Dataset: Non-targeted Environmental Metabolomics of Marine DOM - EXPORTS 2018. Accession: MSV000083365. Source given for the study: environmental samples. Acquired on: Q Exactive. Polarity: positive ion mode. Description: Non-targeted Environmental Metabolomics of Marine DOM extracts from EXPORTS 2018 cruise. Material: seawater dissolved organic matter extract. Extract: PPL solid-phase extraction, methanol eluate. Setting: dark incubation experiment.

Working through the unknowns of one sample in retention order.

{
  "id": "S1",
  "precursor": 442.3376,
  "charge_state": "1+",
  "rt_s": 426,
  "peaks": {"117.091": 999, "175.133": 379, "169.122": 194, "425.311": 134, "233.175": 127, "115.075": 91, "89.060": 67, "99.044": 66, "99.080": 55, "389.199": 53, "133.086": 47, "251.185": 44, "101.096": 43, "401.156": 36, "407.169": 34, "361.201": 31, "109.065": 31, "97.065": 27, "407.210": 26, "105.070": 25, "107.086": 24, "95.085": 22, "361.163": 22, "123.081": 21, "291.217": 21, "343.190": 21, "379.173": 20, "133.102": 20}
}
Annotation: [M+NH4]+ of C21H44O8, probably PPG (7), CC(O)COC(C)COC(C)COC(C)COC(C)COC(C)COC(C)CO. Class: Organooxygen compounds.
Peaks: 89.060 C4H9O2+ (*COC(C)CO); 99.044 C5H7O2+; 99.080 C6H11O+; 101.096 C6H13O+; 115.075 C6H11O2+; 117.091 C6H13O2+; 133.086 C6H13O3+; 169.122 C10H17O2+; 175.133 C9H19O3+; 233.175 C12H25O4+; 251.185 C12H27O5+; 425.311 C21H45O8+
Structure candidates for C21H44O8 [M+NH4]+, most likely first: 0.72 PPG (7), CC(O)COC(C)COC(C)COC(C)COC(C)COC(C)COC(C)CO; 0.04 CC(O)COCC(C)OCC(C)OCC(C)OCC(C)OCC(C)OCC(C)O; 0.24 not listed

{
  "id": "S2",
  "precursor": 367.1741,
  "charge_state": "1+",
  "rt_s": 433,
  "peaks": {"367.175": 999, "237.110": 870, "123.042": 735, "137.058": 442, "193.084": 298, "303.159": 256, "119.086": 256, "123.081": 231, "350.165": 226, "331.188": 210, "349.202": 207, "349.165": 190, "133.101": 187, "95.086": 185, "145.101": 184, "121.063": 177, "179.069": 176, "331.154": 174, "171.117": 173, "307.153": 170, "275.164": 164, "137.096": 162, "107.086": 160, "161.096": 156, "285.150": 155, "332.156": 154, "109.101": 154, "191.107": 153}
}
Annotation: Composition C19H27O7+; not identified further. This scan alone may not settle the call.
Peaks: 95.086 C7H11+; 107.086 C8H11+; 109.101 C8H13+; 119.086 C9H11+; 133.101 C10H13+; 137.096 C9H13O+; 145.101 C11H13+; 161.096 C11H13O+; 171.117 C13H15+; 191.107 C12H15O2+; 275.164 C17H23O3+; 303.159 C18H23O4+; 307.153 C17H23O5+; 331.154 C19H23O5+; 349.165 C19H25O6+; 367.175 precursor

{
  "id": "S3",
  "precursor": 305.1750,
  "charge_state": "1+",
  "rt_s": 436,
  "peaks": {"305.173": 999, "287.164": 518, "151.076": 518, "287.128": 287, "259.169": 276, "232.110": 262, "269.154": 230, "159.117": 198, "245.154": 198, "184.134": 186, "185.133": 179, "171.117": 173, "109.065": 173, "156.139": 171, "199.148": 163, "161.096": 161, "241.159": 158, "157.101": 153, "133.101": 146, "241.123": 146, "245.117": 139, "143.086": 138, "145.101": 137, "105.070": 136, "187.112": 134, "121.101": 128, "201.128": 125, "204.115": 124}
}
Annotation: Neutral losses: H2O to 287.164, 2 H2O to 269.154, CH2O2 to 259.169, C6H10O4 to 159.117. By mass alone: 171.117 C13H15+, 159.117 C12H15+, 157.101 C12H13+, 156.139 C9H18NO+, 151.076 C9H11O2+, 145.101 C11H13+, 143.086 C11H11+, 133.101 C10H13+, 121.101 C9H13+, 109.065 C7H9O+, 105.070 C8H9+. No formula scored well. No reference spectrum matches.

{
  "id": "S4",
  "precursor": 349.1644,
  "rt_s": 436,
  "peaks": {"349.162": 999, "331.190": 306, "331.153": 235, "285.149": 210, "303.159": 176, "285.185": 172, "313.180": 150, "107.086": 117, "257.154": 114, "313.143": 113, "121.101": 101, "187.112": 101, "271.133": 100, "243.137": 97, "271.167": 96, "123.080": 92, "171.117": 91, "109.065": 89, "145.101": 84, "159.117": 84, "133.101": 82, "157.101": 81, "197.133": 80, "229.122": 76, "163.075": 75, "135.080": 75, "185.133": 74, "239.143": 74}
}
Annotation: Neutral losses: H2O to 331.153, 2 H2O to 313.143, CH2O2 to 303.159, CH2O2 + H2O to 285.149. By mass alone: 171.117 C13H15+, 159.117 C12H15+, 157.101 C12H13+, 145.101 C11H13+, 135.080 C9H11O+, 133.101 C10H13+, 121.101 C9H13+, 109.065 C7H9O+, 107.086 C8H11+. No formula scored well. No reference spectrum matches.

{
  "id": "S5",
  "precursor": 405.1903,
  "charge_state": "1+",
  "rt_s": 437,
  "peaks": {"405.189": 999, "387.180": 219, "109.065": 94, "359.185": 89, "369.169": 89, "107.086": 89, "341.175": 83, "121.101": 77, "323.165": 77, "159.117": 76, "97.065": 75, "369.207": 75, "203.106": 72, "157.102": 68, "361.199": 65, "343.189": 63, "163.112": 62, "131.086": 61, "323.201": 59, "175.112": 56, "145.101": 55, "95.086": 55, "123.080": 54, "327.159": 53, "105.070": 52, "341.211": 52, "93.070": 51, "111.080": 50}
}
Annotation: Likely formula C22H28O7 ([M+H]+, ion C22H29O7+).
Peaks: 93.070 C7H9+; 95.086 C7H11+; 97.065 C6H9O+; 105.070 C8H9+; 107.086 C8H11+; 109.065 C7H9O+; 111.080 C7H11O+; 121.101 C9H13+; 131.086 C10H11+; 145.101 C11H13+; 157.102 C12H13+; 159.117 C12H15+; 163.112 C11H15O+; 175.112 C12H15O+; 203.106 C13H15O2+; 323.165 C21H23O3+; 327.159 C20H23O4+; 341.175 C21H25O4+; 359.185 C21H27O5+; 369.169 C22H25O5+; 387.180 C22H27O6+; 405.189 precursor

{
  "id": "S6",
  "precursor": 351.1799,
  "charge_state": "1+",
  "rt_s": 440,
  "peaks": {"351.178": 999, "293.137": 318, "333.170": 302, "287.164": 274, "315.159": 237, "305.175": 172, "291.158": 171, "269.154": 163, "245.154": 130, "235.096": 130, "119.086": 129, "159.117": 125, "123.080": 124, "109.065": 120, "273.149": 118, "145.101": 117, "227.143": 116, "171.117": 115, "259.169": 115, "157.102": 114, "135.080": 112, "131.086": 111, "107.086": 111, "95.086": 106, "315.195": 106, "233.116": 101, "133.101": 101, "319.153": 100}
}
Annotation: Likely formula C19H26O6 ([M+H]+, ion C19H27O6+). This scan alone may not settle the call.
Peaks: 95.086 C7H11+; 107.086 C8H11+; 109.065 C7H9O+; 119.086 C9H11+; 131.086 C10H11+; 133.101 C10H13+; 135.080 C9H11O+; 145.101 C11H13+; 157.102 C12H13+; 159.117 C12H15+; 171.117 C13H15+; 227.143 C16H19O+; 245.154 C16H21O2+; 259.169 C17H23O2+; 269.154 C18H21O2+; 273.149 C17H21O3+; 287.164 C18H23O3+; 305.175 C18H25O4+; 315.159 C19H23O4+; 333.170 C19H25O5+; 351.178 precursor

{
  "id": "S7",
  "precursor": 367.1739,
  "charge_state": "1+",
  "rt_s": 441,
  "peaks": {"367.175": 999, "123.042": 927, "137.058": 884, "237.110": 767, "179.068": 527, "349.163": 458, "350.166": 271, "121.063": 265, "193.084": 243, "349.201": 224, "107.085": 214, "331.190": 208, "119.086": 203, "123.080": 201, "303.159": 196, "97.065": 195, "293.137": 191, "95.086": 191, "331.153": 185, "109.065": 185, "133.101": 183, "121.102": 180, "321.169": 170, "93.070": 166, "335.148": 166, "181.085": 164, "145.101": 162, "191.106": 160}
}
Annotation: Ion formula probably C17H28NaO7+.
Peaks: 93.070 C7H9+; 95.086 C7H11+; 97.065 C6H9O+; 107.085 C8H11+; 109.065 C7H9O+; 119.086 C9H11+; 121.063 C6H10NaO+; 121.102 C9H13+; 123.042 C5H8NaO2+; 133.101 C10H13+; 137.058 C6H10NaO2+; 145.101 C11H13+; 179.068 C8H12NaO3+; 181.085 C10H13O3+; 191.106 C12H15O2+; 193.084 C9H14NaO3+; 237.110 C11H18NaO4+; 293.137 C14H22NaO5+; 349.163 C17H26NaO6+; 367.175 precursor

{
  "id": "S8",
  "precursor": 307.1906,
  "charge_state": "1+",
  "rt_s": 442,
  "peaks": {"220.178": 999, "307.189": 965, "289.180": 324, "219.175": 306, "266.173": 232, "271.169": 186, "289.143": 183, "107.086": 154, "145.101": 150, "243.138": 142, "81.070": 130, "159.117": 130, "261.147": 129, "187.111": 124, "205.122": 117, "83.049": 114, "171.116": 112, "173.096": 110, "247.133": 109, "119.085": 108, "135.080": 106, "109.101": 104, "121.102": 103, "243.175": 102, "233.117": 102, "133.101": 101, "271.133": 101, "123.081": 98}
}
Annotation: Composition C18H27O4+; not identified further.
Peaks: 81.070 C6H9+; 83.049 C5H7O+; 107.086 C8H11+; 109.101 C8H13+; 119.085 C9H11+; 121.102 C9H13+; 133.101 C10H13+; 135.080 C9H11O+; 145.101 C11H13+; 159.117 C12H15+; 171.116 C13H15+; 173.096 C12H13O+; 187.111 C13H15O+; 205.122 C13H17O2+; 219.175 C15H23O+; 233.117 C14H17O3+; 243.138 C16H19O2+; 243.175 C17H23O+; 247.133 C15H19O3+; 271.169 C18H23O2+; 289.180 C18H25O3+; 307.189 precursor
